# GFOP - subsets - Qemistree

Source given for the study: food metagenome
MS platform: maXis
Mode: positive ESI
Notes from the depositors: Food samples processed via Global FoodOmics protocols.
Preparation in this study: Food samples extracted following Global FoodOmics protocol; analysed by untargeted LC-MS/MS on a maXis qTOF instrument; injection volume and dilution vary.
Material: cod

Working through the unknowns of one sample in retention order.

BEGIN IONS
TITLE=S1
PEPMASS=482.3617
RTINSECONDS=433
184.0742 100 C5H15NO4P+
480.3448 63
104.1072 55 C5H14NO+
124.9996 44 C2H6O4P+
482.3549 30
240.1001 19 C8H19NO5P+
181.0248 14
86.0965 12 C5H12N+
133.0880 9
166.0651 9
239.1498 8
89.0619 7
246.9804 7
85.1009 6 C6H13+
339.2900 5 C21H39O3+
185.0777 5
END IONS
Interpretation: Likely the lipid LPC O-16:0 (C24H52NO6P, [M+H]+).

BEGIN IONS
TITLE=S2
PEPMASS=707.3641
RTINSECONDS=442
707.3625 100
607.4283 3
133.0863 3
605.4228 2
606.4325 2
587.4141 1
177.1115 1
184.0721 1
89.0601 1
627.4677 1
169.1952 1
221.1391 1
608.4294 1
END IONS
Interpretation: Low-mass fragments fit 169.1952 C12H25+, 133.0863 C6H13O3+, 89.0601 C4H9O2+. Commonly read as 133.0863 (polyethylene glycol unit), 89.0601 (polyethylene glycol unit), though other structures fit.

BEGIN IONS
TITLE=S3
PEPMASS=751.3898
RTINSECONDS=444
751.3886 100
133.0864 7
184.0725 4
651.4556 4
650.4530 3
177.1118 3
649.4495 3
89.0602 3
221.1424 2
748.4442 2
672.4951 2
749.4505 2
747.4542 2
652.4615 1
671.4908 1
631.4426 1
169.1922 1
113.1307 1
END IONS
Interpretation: Low-mass fragments fit 133.0864 C6H13O3+, 89.0602 C4H9O2+. Commonly read as 133.0864 (polyethylene glycol unit), 89.0602 (polyethylene glycol unit), though other structures fit.

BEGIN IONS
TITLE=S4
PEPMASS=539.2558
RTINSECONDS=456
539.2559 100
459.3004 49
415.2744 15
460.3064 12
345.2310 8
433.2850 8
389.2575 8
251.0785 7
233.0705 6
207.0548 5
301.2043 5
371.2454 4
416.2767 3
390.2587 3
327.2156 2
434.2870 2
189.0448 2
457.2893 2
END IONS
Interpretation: Neutral losses: SO3 to 459.3004. Formula candidates: C23H44N2O8PS+ 0.26.

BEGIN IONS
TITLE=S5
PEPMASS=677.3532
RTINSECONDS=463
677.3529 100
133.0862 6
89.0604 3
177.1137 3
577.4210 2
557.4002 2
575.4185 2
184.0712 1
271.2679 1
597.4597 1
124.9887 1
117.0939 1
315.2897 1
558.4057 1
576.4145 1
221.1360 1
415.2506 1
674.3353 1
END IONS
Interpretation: Low-mass fragments fit 133.0862 C6H13O3+, 89.0604 C4H9O2+. Commonly read as 133.0862 (polyethylene glycol unit), 89.0604 (polyethylene glycol unit), though other structures fit.

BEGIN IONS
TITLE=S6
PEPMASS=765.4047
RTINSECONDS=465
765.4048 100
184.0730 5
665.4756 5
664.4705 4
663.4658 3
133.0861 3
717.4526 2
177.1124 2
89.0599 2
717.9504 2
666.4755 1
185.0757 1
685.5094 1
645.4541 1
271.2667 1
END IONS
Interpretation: Low-mass fragments fit 133.0861 C6H13O3+, 89.0599 C4H9O2+. Commonly read as 133.0861 (polyethylene glycol unit), 89.0599 (polyethylene glycol unit), though other structures fit.

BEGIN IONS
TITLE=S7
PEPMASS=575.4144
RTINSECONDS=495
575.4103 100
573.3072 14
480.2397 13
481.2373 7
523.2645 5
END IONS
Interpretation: Ion formula probably C29H60NaO9+. Another ion of the same compound would help confirm this.

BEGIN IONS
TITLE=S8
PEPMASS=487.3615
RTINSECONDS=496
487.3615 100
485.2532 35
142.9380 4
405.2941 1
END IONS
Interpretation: Ion formula probably C25H52NaO7+. Another ion of the same compound would help confirm this.

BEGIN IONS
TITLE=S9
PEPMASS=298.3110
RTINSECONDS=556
298.3105 100 C19H40NO+ (precursor)
256.2642 40 C16H34NO+ loss of C3H6
257.2659 8
102.0902 4
END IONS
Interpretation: C19H40NO+; most likely C19H39NO as [M+H]+. No structure assigned. Class: Fatty Acyls.

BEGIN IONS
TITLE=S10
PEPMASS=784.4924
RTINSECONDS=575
184.0733 100 C5H15NO4P+
643.4721 24 C43H63O4+
644.4763 13
359.2585 7 C23H35O3+
185.0767 4
END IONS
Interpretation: Ion formula probably C45H71NO8P+. Class: Glycerophospholipids.

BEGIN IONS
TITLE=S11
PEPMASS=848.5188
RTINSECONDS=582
665.4545 100
848.5209 94 C48H76NNaO8P+ (precursor)
789.4465 68 C45H67NaO8P+ loss of C3H9N
146.9815 60 C2H5NaO4P+
184.0740 57
666.4568 49
790.4480 39
643.4750 15
667.4619 14
791.4514 10
86.0969 7 C5H12N+
644.4697 7
487.2280 7
359.2542 6
488.2280 4
665.3286 4
665.5554 3
185.0794 3
END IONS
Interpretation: Likely the lipid PC 40:10 (C48H76NO8P, [M+Na]+).

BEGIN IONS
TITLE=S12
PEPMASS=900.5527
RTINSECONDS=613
717.4852 100
900.5538 97 C52H80NNaO8P+ (precursor)
841.4778 65 C49H71NaO8P+ loss of C3H9N
718.4890 50
842.4791 41
146.9817 34 C2H5NaO4P+
695.5010 13
719.4935 12
843.4843 11
513.2382 7 C27H39NaO6P+
86.0966 6 C5H12N+
696.5081 5 C41H72NNaO4P+
550.3265 5 C28H50NNaO6P+
305.9824 4
720.5009 3
184.0723 3
END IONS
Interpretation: Likely the lipid PC 44:12 (C52H80NO8P, [M+Na]+).

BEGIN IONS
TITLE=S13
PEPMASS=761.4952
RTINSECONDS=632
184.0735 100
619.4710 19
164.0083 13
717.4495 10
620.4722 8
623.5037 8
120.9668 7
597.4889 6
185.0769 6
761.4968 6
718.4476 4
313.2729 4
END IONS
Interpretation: Ion formula probably C43H71NO8P+. The selected precursor is its M+1 isotope peak.

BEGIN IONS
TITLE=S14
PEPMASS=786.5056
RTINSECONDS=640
184.0736 100
645.4869 16
786.5077 14 C43H74NNaO8P+ (precursor)
164.0086 13 C2H8NNaO4P+
743.4583 8
646.4879 6
120.9676 5
623.5026 4
744.4648 4
185.0776 3
END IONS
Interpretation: Ion formula probably C43H74NNaO8P+. Class: Glycerophospholipids.

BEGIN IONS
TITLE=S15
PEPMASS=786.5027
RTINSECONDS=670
645.4846 100
786.5058 93 C43H74NNaO8P+ (precursor)
184.0734 68
164.0089 60 C2H8NNaO4P+
743.4645 58 C41H69NaO8P+ loss of C2H5N
646.4897 42
623.5044 27 C41H67O4+
120.9640 24
744.4663 24
624.5132 14
487.2255 8
647.4911 8
663.4938 7
415.2213 7 C19H37NaO6P+
145.9968 7
649.5190 6 C41H70NaO4+
182.0188 4 C2H10NNaO5P+
784.5449 4
END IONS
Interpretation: The ion is C43H74NNaO8P+. Class: Glycerophospholipids.

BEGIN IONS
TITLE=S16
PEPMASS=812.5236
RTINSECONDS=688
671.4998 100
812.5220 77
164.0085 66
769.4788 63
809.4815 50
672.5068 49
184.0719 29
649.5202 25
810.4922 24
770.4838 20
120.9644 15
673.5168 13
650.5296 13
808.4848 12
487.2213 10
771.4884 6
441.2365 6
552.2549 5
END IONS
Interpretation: The ion is C45H76NNaO8P+.

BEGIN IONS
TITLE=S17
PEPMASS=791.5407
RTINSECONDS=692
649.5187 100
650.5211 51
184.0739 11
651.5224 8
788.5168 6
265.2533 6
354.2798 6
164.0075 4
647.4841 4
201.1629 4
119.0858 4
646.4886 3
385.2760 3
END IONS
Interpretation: The ion is C45H77NO8P+. Class: Glycerophospholipids. The selected precursor is its M+1 isotope peak.

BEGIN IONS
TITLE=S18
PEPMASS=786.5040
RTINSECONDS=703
649.5193 100
645.4858 73 C41H66NaO4+
786.5071 62 C43H74NNaO8P+ (precursor)
164.0090 47 C2H8NNaO4P+
743.4630 38 C41H69NaO8P+ loss of C2H5N
650.5232 28
744.4656 27
646.4916 24
184.0732 23
623.5005 17
120.9657 15
624.5132 11
354.2814 9
339.2891 7 C21H39O3+
647.4991 6
663.4935 6
745.4838 5 C43H70O8P+ loss of H4NNa
743.3904 5
END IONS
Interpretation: Ion formula probably C43H74NNaO8P+. Class: Glycerophospholipids.

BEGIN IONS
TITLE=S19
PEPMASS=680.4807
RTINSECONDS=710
551.3300 100 C34H48O4P+
607.3918 90 C38H56O4P+ loss of C4H11N
495.2663 86 C30H40O4P+
663.4530 66 C42H64O4P+ loss of NH3
608.3928 51
552.3318 39
664.4586 33
496.2693 27
439.2037 17 C26H32O4P+
609.3897 8
665.4622 8
677.4078 7
440.2065 6
553.3431 5 C34H50O4P+
497.2750 4
END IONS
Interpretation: [M+NH4]+ of C42H63O4P, probably Tris(2,4-di-tert-butylphenyl)phosphate, CC(C)(C)c1ccc(OP(=O)(Oc2ccc(C(C)(C)C)cc2C(C)(C)C)Oc2ccc(C(C)(C)C)cc2C(C)(C)C)c(C(C)(C)C)c1. Class: Organic phosphoric acids and derivatives.
Structure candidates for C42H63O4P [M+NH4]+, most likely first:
Tris(2,4-di-tert-butylphenyl)phosphate, CC(C)(C)c1ccc(OP(=O)(Oc2ccc(C(C)(C)C)cc2C(C)(C)C)Oc2ccc(C(C)(C)C)cc2C(C)(C)C)c(C(C)(C)C)c1, p=80%
not listed, p=20%

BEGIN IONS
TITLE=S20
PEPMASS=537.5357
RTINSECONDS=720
282.2793 100 C18H36NO+
299.3059 25 C18H39N2O+
283.2818 17
281.2956 14 C18H37N2+
537.5358 5 C34H69N2O2+ (precursor)
300.3080 4
END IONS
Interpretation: Tentatively N-[2-(hexadecanoylamino)ethyl]hexadecanamide, CCCCCCCCCCCCCCCC(=O)NCCNC(=O)CCCCCCCCCCCCCCC or a related isomer (C34H68N2O2, [M+H]+). Class: Fatty Acyls.
Structure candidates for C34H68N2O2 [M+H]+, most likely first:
N-[2-(hexadecanoylamino)ethyl]hexadecanamide, CCCCCCCCCCCCCCCC(=O)NCCNC(=O)CCCCCCCCCCCCCCC, p=68%
not listed, p=32%

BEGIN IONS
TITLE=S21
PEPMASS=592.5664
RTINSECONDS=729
208.2068 100 C14H26N+
209.2111 18
226.2180 17
196.2077 8
574.5557 7 C38H72NO2+ loss of H2O
227.2204 3
135.0003 3
END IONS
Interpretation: Tentatively the lipid Cer 38:2;O2 (C38H73NO3, [M+H]+). A better scan would help confirm this.

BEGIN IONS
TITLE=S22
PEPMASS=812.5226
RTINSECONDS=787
812.5210 100 C45H76NNaO8P+ (precursor)
671.5012 98 C43H68NaO4+
184.0740 89
164.0082 78 C2H8NNaO4P+
769.4778 56 C43H71NaO8P+ loss of C2H5N
672.5039 49
649.5174 33
809.4891 28
770.4813 26
120.9655 25
650.5219 16
673.5095 15
810.6013 12
771.4847 10
810.4897 10
146.9813 9 C2H5NaO4P+
487.2213 8 C25H37NaO6P+
689.5092 7
END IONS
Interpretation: Ion formula probably C45H76NNaO8P+. Class: Glycerophospholipids.

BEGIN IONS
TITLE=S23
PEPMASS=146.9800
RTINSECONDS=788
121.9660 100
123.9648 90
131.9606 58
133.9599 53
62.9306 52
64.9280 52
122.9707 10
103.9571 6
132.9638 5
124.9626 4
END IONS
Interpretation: Reads as inorganic or metal-containing ion.

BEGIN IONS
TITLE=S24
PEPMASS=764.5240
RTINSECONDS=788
623.5033 100 C41H67O4+
624.5068 45
184.0732 11 C5H15NO4P+
625.5094 10
313.2757 4
239.2357 4
354.2812 4
385.2731 3
END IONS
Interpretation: The ion is C43H75NO8P+. Class: Glycerophospholipids. A better scan would help confirm this.

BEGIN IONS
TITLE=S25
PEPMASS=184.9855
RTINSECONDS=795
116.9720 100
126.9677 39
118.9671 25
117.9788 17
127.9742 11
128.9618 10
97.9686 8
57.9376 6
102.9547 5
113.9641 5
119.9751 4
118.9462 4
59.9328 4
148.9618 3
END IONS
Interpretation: Reads as inorganic or metal-containing ion.
